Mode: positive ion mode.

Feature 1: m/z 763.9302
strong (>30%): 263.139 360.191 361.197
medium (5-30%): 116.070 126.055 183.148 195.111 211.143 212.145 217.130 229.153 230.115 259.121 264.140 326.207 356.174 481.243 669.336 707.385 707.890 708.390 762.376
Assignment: Fragments with one fitting formula: 116.070 C5H10NO2+. Formula: undetermined. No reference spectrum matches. RT = 4.4 min

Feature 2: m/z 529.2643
strong (>30%): 227.118 [C14H15N2O+] 255.112 [C15H15N2O2+]
medium (5-30%): 130.065 [C9H8N+] 228.121 229.154 [C11H21N2O3+] 256.115 283.107 [C16H15N2O3+]
weak (<5%): 284.110
Assignment: Best ion formula, uncertain: C27H37N4O7+. Another ion of the same compound would help confirm this. RT = 4.4 min

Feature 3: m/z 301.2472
strong (>30%): 84.081 [C5H10N+] 129.101 [C6H13N2O+ (C10H20O2 lost)] 130.086 [C6H12NO2+ (C10H21NO lost)]
medium (5-30%): 95.086 [C7H11+] 105.069 [C8H9+ (C8H24N2O3 lost)] 110.070 111.092 [C6H11N2+ (C10H22O3 lost)] 112.086 116.091 130.111 142.063 147.111 155.060 164.102 188.066 191.060 194.122 201.068 247.120 258.104 287.128 301.245
Assignment: Tentatively Lys-C10:0, CCCCCCCCCC(=O)NC(CCCCN)C(=O)O or a related isomer (C16H32N2O3, [M+H]+). Class: Carboxylic acids and derivatives. RT = 4.5 min.
Possible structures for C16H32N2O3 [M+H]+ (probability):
Lys-C10:0, CCCCCCCCCC(=O)NC(CCCCN)C(=O)O, p=0.21
C10:0 N-Acyl Lysine, CCCCCCCCCC(=O)NCCCCC(N)C(=O)O, p=0.12
not listed, p=0.67

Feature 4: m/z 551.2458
strong (>30%): 116.069 203.183 229.154 239.200 374.161 375.168 420.152 [C21H23N3NaO5+ (C6H13NO2 lost)] 438.160 551.242 [C27H36N4NaO7+ precursor]
medium (5-30%): 183.144 195.081 [C14H11O+] 240.087 251.137 255.114 261.126 263.136 280.142 307.077 323.093 324.103 [C13H19NNaO7+] 342.117 533.235 [C27H34N4NaO6+ (H2O lost)]
Assignment: Likely formula C27H36N4O7 ([M+Na]+, ion C27H36N4NaO7+). This scan alone may not settle the call. RT = 4.5 min

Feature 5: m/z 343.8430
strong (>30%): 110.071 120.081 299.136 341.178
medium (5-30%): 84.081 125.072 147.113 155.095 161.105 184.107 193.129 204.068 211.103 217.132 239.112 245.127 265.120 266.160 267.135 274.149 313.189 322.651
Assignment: Fragments with one fitting formula: 84.081 C5H10N+. Commonly read as 84.081 (lysine or pipecolate immonium), though other structures fit. Formula: undetermined. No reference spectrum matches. RT = 4.5 min

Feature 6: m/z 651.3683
strong (>30%): 244.129 [C10H18N3O4+] 309.179
medium (5-30%): 102.055 [C4H8NO2+] 110.071 [C5H8N3+] 116.070 [C5H10NO2+] 147.076 [C5H11N2O3+] 169.132 227.102 229.154 [C11H21N2O3+] 230.111 245.129 263.142 310.185 326.210 408.251 422.237
weak (<5%): 130.050 [C5H8NO3+] 197.127 211.143 [C11H19N2O2+] 213.088 215.142 [C15H19O+] 421.234
Assignment: Likely formula C31H50N6O9 ([M+H]+, ion C31H51N6O9+). RT = 4.5 min.
Possible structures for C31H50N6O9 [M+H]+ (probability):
CCCCCC=CC(=O)NC(CO)C(=O)N1CCCC1C(=O)NC(C(=O)N1CCCC1C(=O)NC(CCC(N)=O)C(=O)O)C(C)C (in silico), p=0.14
not listed, p=0.86

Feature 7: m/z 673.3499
strong (>30%): 116.070 [C5H10NO2+] 183.148 229.156 244.128 316.141 325.137 353.137 415.210 671.352 673.349 [C31H50N6NaO9+ precursor]
medium (5-30%): 195.114 211.141 235.143 236.145 [C17H18N+] 240.053 245.125 252.135 263.138 317.145 326.204 337.220 443.203
Assignment: Likely formula C31H50N6O9 ([M+Na]+, ion C31H50N6NaO9+). Another ion of the same compound would help confirm this. RT = 4.5 min

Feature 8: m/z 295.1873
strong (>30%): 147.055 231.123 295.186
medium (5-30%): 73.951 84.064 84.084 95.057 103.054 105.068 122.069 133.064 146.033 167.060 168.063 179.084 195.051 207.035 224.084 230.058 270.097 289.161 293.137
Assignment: Best ion formula, uncertain: C15H28NaO4+. Another ion of the same compound would help confirm this. Much of the strong signal is not assigned to this ion. RT = 4.5 min

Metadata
Source given for the study: environmental samples
Instrument: maXis
Preparation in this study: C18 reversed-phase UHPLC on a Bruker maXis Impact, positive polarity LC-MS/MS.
Material: bacterial isolate
Setting: cave
Title: Cave Bacteria Metabolic Profiling
